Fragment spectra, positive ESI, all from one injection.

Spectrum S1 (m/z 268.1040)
137.0455,1000 [C5H5N4O+]
136.0614,811 [C5H6N5+]
152.0567,123 [C5H6N5O+]
138.0478,77
119.0344,41
-> [M+H]+ of C10H13N5O4; best candidate, uncertain: Adenosine, Nc1ncnc2c1ncn2C1OC(CO)C(O)C1O. Class: Purine nucleosides. Eluted at 24 s.
Candidates for C10H13N5O4 [M+H]+, with the chance of each: Adenosine, Nc1ncnc2c1ncn2C1OC(CO)C(O)C1O, p=65%; 2'-Deoxyguanosine, N=c1nc(O)c2ncn(C3CC(O)C(CO)O3)c2[nH]1, p=3%; none of these, p=32%

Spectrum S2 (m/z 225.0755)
147.0442,1000 [C9H7O2+ (C2H6O3 lost)]
119.0499,777 [C8H7O+]
149.0233,756 [C8H5O3+ (C3H8O2 lost)]
192.0406,656
175.0390,486 [C10H7O3+ (CH6O2 lost)]
91.0546,426 [C7H7+]
207.0643,296 [C11H11O4+ (H2O lost)]
164.0496,257
132.0198,247
118.0425,209
136.0517,209 [C8H8O2+•]
179.0698,179 [C10H11O3+ (CH2O2 lost)]
193.0446,124
157.0394,117
135.0429,114
177.0177,104 [C9H5O4+ (C2H8O lost)]
150.0316,95
148.0503,73
134.0334,67
162.0316,65
121.0262,56
146.0346,54
129.0497,53
105.0330,53 [C7H5O+]
163.0390,53 [C9H7O3+ (C2H6O2 lost)]
-> [M+H]+ of C11H12O5; best candidate, uncertain: Sinapic acid, COc1cc(C=CC(=O)O)cc(OC)c1O. Class: Cinnamic acids and derivatives. Eluted at 221 s.
Candidates for C11H12O5 [M+H]+, with the chance of each: Sinapic acid, COc1cc(C=CC(=O)O)cc(OC)c1O, p=56%; 3-(3-hydroxy-4,5-dimethoxyphenyl)prop-2-enoic acid, COc1cc(C=CC(=O)O)cc(O)c1OC, p=8%; none of these, p=36%

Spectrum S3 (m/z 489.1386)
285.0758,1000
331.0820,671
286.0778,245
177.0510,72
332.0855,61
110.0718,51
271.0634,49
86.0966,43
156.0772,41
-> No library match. Candidate ion formulas, none certain: C23H22N4NaO7+, score 0.08. Eluted at 254 s.

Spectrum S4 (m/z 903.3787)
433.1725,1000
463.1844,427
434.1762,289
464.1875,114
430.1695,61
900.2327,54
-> [2M+Na]+ of C24H28N2O6, probably Diferuloyl putrescine, COc1cc(C=CC(=O)NCCCCNC(=O)C=Cc2ccc(O)c(OC)c2)ccc1O. Class: Cinnamic acids and derivatives. This ion alone may not settle the call. Eluted at 269 s.

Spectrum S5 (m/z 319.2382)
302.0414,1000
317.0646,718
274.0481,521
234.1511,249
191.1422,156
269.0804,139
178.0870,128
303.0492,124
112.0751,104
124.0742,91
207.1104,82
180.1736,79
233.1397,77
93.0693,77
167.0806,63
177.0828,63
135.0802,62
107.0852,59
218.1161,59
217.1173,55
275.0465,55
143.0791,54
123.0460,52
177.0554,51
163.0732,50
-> Best ion formula, uncertain: C19H31N2O2+. Some main peaks are unassigned, so the spectrum may be mixed. Eluted at 277 s.

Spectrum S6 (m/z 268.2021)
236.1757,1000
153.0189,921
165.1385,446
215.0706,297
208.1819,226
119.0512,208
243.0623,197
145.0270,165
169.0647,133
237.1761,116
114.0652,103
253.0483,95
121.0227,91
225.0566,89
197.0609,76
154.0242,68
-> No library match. No confident formula. Losses from the precursor: CH4O to 236.1757, C2H4O2 to 208.1819. Low-mass fragments fit 165.1385 C10H17N2+. Eluted at 293 s.

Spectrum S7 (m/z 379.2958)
361.2841,1000 [C22H37N2O2+ (H2O lost)]
344.2568,672 [C22H34NO2+ (H2O + NH3 lost)]
273.1842,398
147.0803,375 [C10H11O+]
379.2961,310 [precursor]
245.1876,305
175.0748,263 [C11H11O2+]
175.1118,253 [C12H15O+]
163.0749,203 [C10H11O2+]
203.1073,193 [C13H15O2+]
185.0959,180 [C13H13O+]
157.1021,178 [C12H13+]
362.2822,173
151.0761,171 [C9H11O2+]
345.2590,159
109.0997,151
255.1752,143
149.0966,135 [C10H13O+]
123.1153,131
81.0701,127 [C6H9+]
161.0955,121 [C11H13O+]
194.1150,117
107.0510,116
135.0829,114
105.0713,108
129.0700,105 [C10H9+]
185.1333,105 [C14H17+]
189.0920,99
227.1784,98
290.2116,98 [C18H28NO2+ (C4H11NO lost)]
189.1256,97
199.1132,97
117.0682,95
133.1010,94 [C10H13+]
213.1270,93
274.1837,93
-> C22H39N2O3+; most likely C22H38N2O3 as [M+H]+. No structure assigned. Eluted at 324 s.

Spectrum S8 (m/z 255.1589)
109.1013,1000 [C8H13+]
149.1325,736 [C11H17+]
195.1387,654 [C12H19O2+ (C2H4O2 lost)]
151.1481,609 [C11H19+]
167.1430,504 [C11H19O+ (C3H4O3 lost)]
111.0819,362
137.0954,356 [C9H13O+]
139.0742,355
135.0801,293 [C9H11O+]
107.0865,228 [C8H11+]
125.0962,179 [C8H13O+]
135.1161,176 [C10H15+]
95.0872,169
123.1139,157
121.0995,155
177.1276,149 [C12H17O+ (C2H6O3 lost)]
133.1024,136
191.1426,131 [C13H19O+ (CH2O2 + H2O lost)]
123.0813,110 [C8H11O+]
119.0850,104 [C9H11+]
93.0710,97
153.0912,81 [C9H13O2+]
196.1402,80
152.1509,78
168.1447,77
158.1078,73
131.0867,72
151.1113,69 [C10H15O+]
136.1259,65
175.1487,61 [C13H19+ (CH4O4 lost)]
134.1093,61
193.1595,61 [C13H21O+ (CH2O3 lost)]
136.0837,55
108.0891,50
110.1034,47
167.1200,47
-> C14H23O4+; most likely C14H22O4 as [M+H]+. No structure assigned. Eluted at 332 s.

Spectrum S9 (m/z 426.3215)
355.2633,1000 [C24H35O2+ (H9NO3 lost)]
356.2683,218
373.2720,84 [C24H37O3+ (2 H2O + NH3 lost)]
213.1637,76 [C16H21+]
254.1997,56
337.2499,50
357.2713,49
159.1154,47
245.1481,42
-> Best ion formula, uncertain: C24H44NO5+. A better scan would help confirm this. Eluted at 344 s.

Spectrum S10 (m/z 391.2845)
373.2736,1000 [C24H37O3+ (H2O lost)]
374.2794,354
159.1168,245 [C12H15+]
355.2665,212
177.1274,138 [C12H17O+]
161.1329,128 [C12H17+]
173.1313,122
175.1130,105
133.0990,92
105.0705,85 [C8H9+]
337.2646,85
135.1169,83 [C10H15+]
199.1440,77
356.2716,77
121.1035,70
147.1167,68 [C11H15+]
135.0822,67
213.1626,67
185.1318,58 [C14H17+]
235.1698,57 [C15H23O2+]
187.1469,56
191.1471,56
178.1293,54
145.1029,51
375.2743,51
-> [M+H]+ of C24H38O4; a weak lead is CC(CCC(=O)O)C1CCC2C3CC(=O)C4CC(O)CCC4(C)C3CCC12C or something close to it. Class: Steroids and steroid derivatives. Eluted at 369 s.
Candidates for C24H38O4 [M+H]+, with the chance of each: CC(CCC(=O)O)C1CCC2C3CC(=O)C4CC(O)CCC4(C)C3CCC12C, p=27%; 3a,7k-chenodeoxy-cholic-acid, CC(CCC(=O)O)C1CCC2C3C(=O)CC4CC(O)CCC4(C)C3CCC12C, p=6%; 3beta-Hydroxy-11-oxo-5beta-cholan-24-oic Acid, CC(CCC(=O)O)C1CCC2C3CCC4CC(O)CCC4(C)C3C(=O)CC12C, p=4%; none of these, p=63%

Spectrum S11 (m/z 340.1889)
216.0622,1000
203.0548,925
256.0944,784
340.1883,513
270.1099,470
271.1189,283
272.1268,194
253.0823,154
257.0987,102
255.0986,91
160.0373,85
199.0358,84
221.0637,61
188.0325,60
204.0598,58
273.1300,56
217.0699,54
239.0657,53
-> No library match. Candidate ion formulas, none certain: C14H31NO6P+, score 0.09. Losses from the precursor: C5H8 to 272.1268. Eluted at 381 s.

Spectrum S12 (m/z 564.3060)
505.2329,1000 [C25H39NaO7P+ (C3H9N lost)]
506.2348,272
104.1062,238 [C5H14NO+]
146.9813,196 [C2H5NaO4P+]
564.3040,114 [precursor]
184.0735,57
507.2370,56
359.2606,54
86.0986,46
-> Probably LPC 20:5, C28H48NO7P, as [M+Na]+. Eluted at 393 s.

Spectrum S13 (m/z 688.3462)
188.0916,1000 [C8H14NO4+]
385.2743,767 [C25H37O3+]
604.3031,441 [C32H47NO8P+ (CH8O4 lost)]
393.2622,282 [C23H37O5+]
354.2043,217 [C15H33NO6P+]
586.2975,202 [C25H49NO12P+]
152.0703,197 [C8H10NO2+]
140.0704,184 [C7H10NO2+]
386.2787,170
170.0818,164 [C8H12NO3+]
605.3091,158
206.1026,142 [C8H16NO5+]
294.0741,141 [C10H17NO7P+]
220.0383,110
122.0610,92 [C7H8NO+]
394.2707,76 [C19H41NO5P+]
670.3370,74 [C33H53NO11P+ (H2O lost)]
587.3052,72
652.3193,70
634.3090,68
355.2066,65
184.0721,63
387.2828,63
286.1463,46
671.3505,45
686.3864,42
616.2997,41
159.1186,41
-> [M+H]+ of C33H54NO12P; a weak lead is CCC=CCC=CCC=CCC=CCC=CCC=CCCC(=O)OC(CO)COP(=O)(O)OCCNCC1(O)OCC(O)C(O)C1O or something close to it. Eluted at 400 s.
Candidates for C33H54NO12P [M+H]+, with the chance of each: CCC=CCC=CCC=CCC=CCC=CCC=CCCC(=O)OC(CO)COP(=O)(O)OCCNCC1(O)OCC(O)C(O)C1O, p=37%; CCC=CCC=CCC=CCC=CCC=CCC=CCCC(=O)OCC(O)COP(=O)(O)OCCNCC1(O)OCC(O)C(O)C1O, p=33%; none of these, p=30%

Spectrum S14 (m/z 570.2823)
184.0735,1000 [C5H15NO4P+]
313.2735,715 [C19H37O3+]
385.2734,158 [C25H37O3+]
155.0099,157 [C3H8O5P+]
314.2758,129
173.0215,99 [C3H10O6P+]
98.9848,83 [H4O4P+]
386.2784,52
88.0395,49 [C3H6NO2+]
124.9982,47
240.1000,47 [C8H19NO5P+]
185.0785,43
86.0965,41 [C5H12N+]
-> Tentatively the lipid LPS 22:6 (C28H44NO9P, [M+H]+). This spectrum alone may not be enough to confirm it. Eluted at 403 s.

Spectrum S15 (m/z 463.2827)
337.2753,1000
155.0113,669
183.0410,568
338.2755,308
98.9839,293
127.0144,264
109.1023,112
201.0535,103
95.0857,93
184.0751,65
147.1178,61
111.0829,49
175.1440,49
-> Best ion formula, uncertain: C23H44O7P+. This ion alone may not settle the call. Eluted at 452 s.

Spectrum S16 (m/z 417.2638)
293.1385,1000 [C16H21O5+]
275.1279,453 [C16H19O4+]
203.0692,341
217.0861,251 [C13H13O3+]
221.0810,234 [C12H13O4+]
294.1424,203
257.1173,159 [C16H17O3+]
235.0960,150 [C13H15O4+]
223.0959,84 [C12H15O4+]
291.1567,72
276.1318,68
209.0800,57 [C11H13O4+]
204.0763,53
273.1467,50
229.1226,49 [C15H17O2+]
219.1013,48 [C13H15O3+]
222.0837,47
205.0853,45 [C12H13O3+]
-> [M+H]+ of C25H36O5; best candidate, uncertain: Colupox a, CC(C)=CCC1(CC=C(C)C)C(=O)C(C(=O)C(C)C)=C2OC(C(C)(C)O)CC2=C1O. Eluted at 460 s.
Candidates for C25H36O5 [M+H]+, with the chance of each: Colupox a, CC(C)=CCC1(CC=C(C)C)C(=O)C(C(=O)C(C)C)=C2OC(C(C)(C)O)CC2=C1O, p=54%; CC(C)=CCC1=C2OC(C(C)(C)O)CC2(CC=C(C)C)C(=O)C(C(=O)C(C)C)=C1O, p=7%; Colupox b, CC(C)=CCC12CC(C(C)C)OC1=C(CC1OC1(C)C)C(O)=C(C(=O)C(C)C)C2=O, p=3%; none of these, p=36%

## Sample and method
Source given for the study: food metagenome
Instrument: maXis
Preparation in this study: Ethanol extraction of food samples; C18 reversed-phase UHPLC, Bruker maXis Impact QTOF, positive-mode data-dependent LC-MS/MS.
Food description: mazuri flamingo breeder diet 39
Material: Grain_mixtures_zoo_foods_other_plant
Method: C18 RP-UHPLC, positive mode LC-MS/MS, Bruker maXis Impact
Extract: ethanol
Title: GFOP - Food - Plate22 grain complex
Keywords: Global FoodOmics, GFOP, grain, complex, metabolome, microbiome
Accession: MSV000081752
